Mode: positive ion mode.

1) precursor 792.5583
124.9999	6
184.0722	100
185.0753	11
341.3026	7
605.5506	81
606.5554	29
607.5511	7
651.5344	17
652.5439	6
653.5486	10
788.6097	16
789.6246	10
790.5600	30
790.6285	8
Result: Ion formula probably C45H79NO8P+. Class: Glycerophospholipids. This scan alone may not settle the call. (p = 0.86). RT = 516 s.
Peak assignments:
124.9999 C2H6O4P+
184.0722 C5H15NO4P+
341.3026 C21H41O3+
651.5344 C43H71O4+
653.5486 C43H73O4+

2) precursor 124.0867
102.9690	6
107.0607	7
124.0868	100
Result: Ion C6H10N3+, likely [M+H]+ of C6H9N3; structure open. This scan alone may not settle the call. (p = 0.78). RT = 485 s.
Ranked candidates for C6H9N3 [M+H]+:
20% benzene-1,3,5-triamine, Nc1cc(N)cc(N)c1
14% benzene-1,2,4-triamine, Nc1ccc(N)c(N)c1
3% benzene-1,2,3-triamine, Nc1cccc(N)c1N
63% not listed
Peak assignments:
107.0607 C6H7N2+
124.0868 C6H10N3+ (precursor)

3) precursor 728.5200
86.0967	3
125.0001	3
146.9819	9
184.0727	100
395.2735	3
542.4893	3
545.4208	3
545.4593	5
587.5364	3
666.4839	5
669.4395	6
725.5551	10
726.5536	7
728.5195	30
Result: Ion C40H75NO8P+, likely [M+H]+ of C40H74NO8P; structure open. Class: Glycerophospholipids. (p = 0.87). RT = 485 s.
Peak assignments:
184.0727 C5H15NO4P+
666.4839 C38H69NO6P+
728.5195 C40H75NO8P+ (precursor)

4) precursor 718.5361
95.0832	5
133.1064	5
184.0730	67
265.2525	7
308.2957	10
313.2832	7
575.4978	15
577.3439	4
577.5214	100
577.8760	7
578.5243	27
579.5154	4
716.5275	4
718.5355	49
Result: Composition C39H77NO8P+; not identified further. Class: Glycerophospholipids. This scan alone may not settle the call. (p = 0.98). RT = 505 s.
Peak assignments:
184.0730 C5H15NO4P+
265.2525 C18H33O+
575.4978 C37H67O4+
718.5355 C39H77NO8P+ (precursor)

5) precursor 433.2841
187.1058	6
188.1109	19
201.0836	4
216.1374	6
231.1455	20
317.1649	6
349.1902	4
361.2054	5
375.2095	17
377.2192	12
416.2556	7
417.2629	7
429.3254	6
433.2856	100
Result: Ion formula probably C28H37N2O2+. This scan alone may not settle the call. RT = 517 s

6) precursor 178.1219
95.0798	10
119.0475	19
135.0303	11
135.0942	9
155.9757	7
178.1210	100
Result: Ion formula probably C11H16NO+. This scan alone may not settle the call. RT = 507 s

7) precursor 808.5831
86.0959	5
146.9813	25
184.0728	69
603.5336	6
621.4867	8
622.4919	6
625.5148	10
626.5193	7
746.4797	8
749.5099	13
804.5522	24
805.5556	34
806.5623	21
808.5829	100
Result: Ion formula probably C44H84NNaO8P+. Class: Glycerophospholipids. (p = 0.64). RT = 494 s.
Peak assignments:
86.0959 C5H12N+
146.9813 C2H5NaO4P+
626.5193 C35H74NNaO4P+
749.5099 C41H75NaO8P+
808.5829 C44H84NNaO8P+ (precursor)

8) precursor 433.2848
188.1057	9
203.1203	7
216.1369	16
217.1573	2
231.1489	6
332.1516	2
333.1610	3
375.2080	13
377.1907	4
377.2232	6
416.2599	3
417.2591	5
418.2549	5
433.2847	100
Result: Ion formula probably C28H37N2O2+. This scan alone may not settle the call. RT = 515 s

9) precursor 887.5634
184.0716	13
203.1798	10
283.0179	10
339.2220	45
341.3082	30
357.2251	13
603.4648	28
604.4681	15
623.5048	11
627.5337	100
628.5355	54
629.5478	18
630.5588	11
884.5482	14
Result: Ion C47H84O13P+, likely [M+H]+ of C47H83O13P; structure open. Class: Glycerophospholipids. (p = 0.78). RT = 493 s.
Peak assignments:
184.0716 C9H12O4+•
203.1798 C15H23+
357.2251 C19H33O6+
604.4681 C37H64O6+•
627.5337 C41H71O4+
629.5478 C41H73O4+
630.5588 C41H74O4+•

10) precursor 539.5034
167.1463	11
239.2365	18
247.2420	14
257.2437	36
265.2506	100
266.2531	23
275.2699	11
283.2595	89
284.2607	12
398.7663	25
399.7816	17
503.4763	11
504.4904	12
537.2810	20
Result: Composition C34H67O4+; not identified further. This scan alone may not settle the call. Much of the strong signal is not assigned to this ion. RT = 485 s

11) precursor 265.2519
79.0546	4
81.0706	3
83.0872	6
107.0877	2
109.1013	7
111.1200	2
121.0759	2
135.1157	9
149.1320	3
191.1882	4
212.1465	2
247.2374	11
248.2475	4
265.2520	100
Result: Composition C18H33O+; not identified further. (p = 1.00). RT = 483 s.
Peak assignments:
79.0546 C6H7+
81.0706 C6H9+
109.1013 C8H13+
135.1157 C10H15+
149.1320 C11H17+
265.2520 C18H33O+ (precursor)

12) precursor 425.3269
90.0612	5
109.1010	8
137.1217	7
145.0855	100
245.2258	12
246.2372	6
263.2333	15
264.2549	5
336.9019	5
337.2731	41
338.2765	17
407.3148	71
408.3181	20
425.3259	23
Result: Ion formula probably C25H45O5+. RT = 511 s.
Peak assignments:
109.1010 C8H13+
145.0855 C7H13O3+
245.2258 C18H29+
337.2731 C21H37O3+
407.3148 C25H43O4+
425.3259 C25H45O5+ (precursor)

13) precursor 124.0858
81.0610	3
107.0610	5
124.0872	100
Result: Ion C6H10N3+, likely [M+H]+ of C6H9N3; structure open. This scan alone may not settle the call. (p = 0.77). RT = 486 s.
Ranked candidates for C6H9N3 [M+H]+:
26% 2-amino-4,6-dimethylpyrimidine, Cc1cc(C)nc(N)n1
7% benzene-1,3,5-triamine, Nc1cc(N)cc(N)c1
3% 2,4-dimethylidene-1H-pyrimidin-6-amine, C=C1C=C(N)NC(=C)N1
64% not listed
Peak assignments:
107.0610 C6H7N2+
124.0872 C6H10N3+ (precursor)

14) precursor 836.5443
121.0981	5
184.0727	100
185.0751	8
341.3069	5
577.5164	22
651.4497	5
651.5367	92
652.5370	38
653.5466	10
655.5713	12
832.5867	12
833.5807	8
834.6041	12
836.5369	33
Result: Ion C46H79NO10P+, likely [M+H]+ of C46H78NO10P; structure open. RT = 533 s

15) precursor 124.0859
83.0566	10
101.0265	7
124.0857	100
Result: Ion formula probably C6H10N3+. This scan alone may not settle the call. RT = 492 s

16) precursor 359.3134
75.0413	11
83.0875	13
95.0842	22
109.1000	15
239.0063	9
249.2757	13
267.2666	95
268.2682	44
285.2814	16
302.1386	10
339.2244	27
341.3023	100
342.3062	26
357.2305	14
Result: Composition C21H43O4+; not identified further. This scan alone may not settle the call. (p = 0.96). RT = 490 s.
Peak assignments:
95.0842 C7H11+
109.1000 C8H13+
267.2666 C18H35O+
341.3023 C21H41O3+

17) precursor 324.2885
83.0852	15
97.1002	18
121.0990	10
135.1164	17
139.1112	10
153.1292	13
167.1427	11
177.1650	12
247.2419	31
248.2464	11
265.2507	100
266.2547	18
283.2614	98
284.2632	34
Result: Ion formula probably C20H38NO2+. (p = 0.64). RT = 481 s.
Peak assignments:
83.0852 C6H11+
97.1002 C7H13+
135.1164 C10H15+
139.1112 C9H15O+
167.1427 C11H19O+
247.2419 C18H31+
265.2507 C18H33O+
283.2614 C18H35O2+

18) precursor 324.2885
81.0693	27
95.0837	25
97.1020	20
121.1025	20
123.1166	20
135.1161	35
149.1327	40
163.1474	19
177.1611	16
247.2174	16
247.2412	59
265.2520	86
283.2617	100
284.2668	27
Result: Ion formula probably C20H38NO2+. (p = 0.64). RT = 482 s.
Peak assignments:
81.0693 C6H9+
123.1166 C9H15+
135.1161 C10H15+
149.1327 C11H17+
163.1474 C12H19+
247.2412 C18H31+
265.2520 C18H33O+
283.2617 C18H35O2+

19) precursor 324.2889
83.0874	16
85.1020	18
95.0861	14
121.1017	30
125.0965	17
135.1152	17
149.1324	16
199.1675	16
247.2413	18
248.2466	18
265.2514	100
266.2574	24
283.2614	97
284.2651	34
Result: Ion formula probably C20H38NO2+. (p = 0.64). RT = 480 s.
Peak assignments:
85.1020 C6H13+
95.0861 C7H11+
121.1017 C9H13+
125.0965 C8H13O+
135.1152 C10H15+
149.1324 C11H17+
199.1675 C12H23O2+
247.2413 C18H31+
265.2514 C18H33O+
283.2614 C18H35O2+

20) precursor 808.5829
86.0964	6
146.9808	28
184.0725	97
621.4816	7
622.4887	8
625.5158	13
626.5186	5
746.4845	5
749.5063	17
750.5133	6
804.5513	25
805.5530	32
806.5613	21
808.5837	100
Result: Ion formula probably C44H84NNaO8P+. Class: Glycerophospholipids. (p = 0.64). RT = 495 s.
Peak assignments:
86.0964 C5H12N+
146.9808 C2H5NaO4P+
622.4887 C35H70NNaO4P+
749.5063 C41H75NaO8P+
808.5837 C44H84NNaO8P+ (precursor)

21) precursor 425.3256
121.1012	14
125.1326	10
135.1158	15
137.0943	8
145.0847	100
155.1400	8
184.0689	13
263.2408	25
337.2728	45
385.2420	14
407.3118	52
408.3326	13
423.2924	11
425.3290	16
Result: Ion formula probably C25H45O5+. RT = 512 s.
Peak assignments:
121.1012 C9H13+
125.1326 C9H17+
135.1158 C10H15+
145.0847 C7H13O3+
337.2728 C21H37O3+
407.3118 C25H43O4+
425.3290 C25H45O5+ (precursor)

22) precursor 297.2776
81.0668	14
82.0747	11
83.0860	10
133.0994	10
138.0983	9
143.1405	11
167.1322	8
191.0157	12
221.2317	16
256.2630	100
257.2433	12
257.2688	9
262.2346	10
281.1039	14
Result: Ion formula probably C19H37O2+. This scan alone may not settle the call. Much of the strong signal is not assigned to this ion. RT = 517 s

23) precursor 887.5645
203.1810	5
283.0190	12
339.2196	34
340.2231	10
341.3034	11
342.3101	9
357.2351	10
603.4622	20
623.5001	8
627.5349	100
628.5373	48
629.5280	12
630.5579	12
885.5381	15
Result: Probably PI 38:4, C47H83O13P, as [M+H]+. (p = 0.75). RT = 491 s.
Peak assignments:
283.0190 C8H12O9P+
341.3034 C21H41O3+
603.4622 C37H63O6+
627.5349 C41H71O4+
630.5579 C41H74O4+•

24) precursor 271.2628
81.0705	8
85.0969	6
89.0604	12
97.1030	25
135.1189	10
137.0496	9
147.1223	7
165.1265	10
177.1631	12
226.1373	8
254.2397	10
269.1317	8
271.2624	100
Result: Ion formula probably C17H35O2+. This scan alone may not settle the call. RT = 504 s

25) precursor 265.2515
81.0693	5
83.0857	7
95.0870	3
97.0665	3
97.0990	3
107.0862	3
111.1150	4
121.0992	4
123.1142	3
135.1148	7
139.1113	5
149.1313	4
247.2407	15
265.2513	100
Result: Composition C18H33O+; not identified further. This scan alone may not settle the call. RT = 482 s

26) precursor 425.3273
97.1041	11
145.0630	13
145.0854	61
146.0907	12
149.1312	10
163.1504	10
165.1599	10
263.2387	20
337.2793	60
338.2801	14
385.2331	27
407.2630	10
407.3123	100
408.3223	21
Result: Ion formula probably C25H45O5+. RT = 509 s.
Peak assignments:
145.0854 C7H13O3+
149.1312 C11H17+
407.3123 C25H43O4+
408.3223 C25H44O4+•

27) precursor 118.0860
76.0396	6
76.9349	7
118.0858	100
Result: Ion formula probably C5H12NO2+. This scan alone may not settle the call. RT = 535 s

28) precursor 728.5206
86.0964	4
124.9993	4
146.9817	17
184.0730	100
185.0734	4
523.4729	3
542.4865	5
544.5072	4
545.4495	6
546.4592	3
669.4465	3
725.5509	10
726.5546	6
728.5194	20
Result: Ion C40H75NO8P+, likely [M+H]+ of C40H74NO8P; structure open. Class: Glycerophospholipids. (p = 0.87). RT = 484 s.
Peak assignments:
86.0964 C5H12N+
124.9993 C2H6O4P+
184.0730 C5H15NO4P+
728.5194 C40H75NO8P+ (precursor)

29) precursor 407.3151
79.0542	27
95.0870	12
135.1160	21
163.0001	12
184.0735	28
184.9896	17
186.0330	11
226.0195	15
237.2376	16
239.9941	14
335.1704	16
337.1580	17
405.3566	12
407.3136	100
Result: Fragments with one fitting formula: 135.1160 C10H15+, 79.0542 C6H7+. RT = 512 s

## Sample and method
Source: Mus musculus
Mass spectrometer: maXis
Health: autism spectrum disorder model
Data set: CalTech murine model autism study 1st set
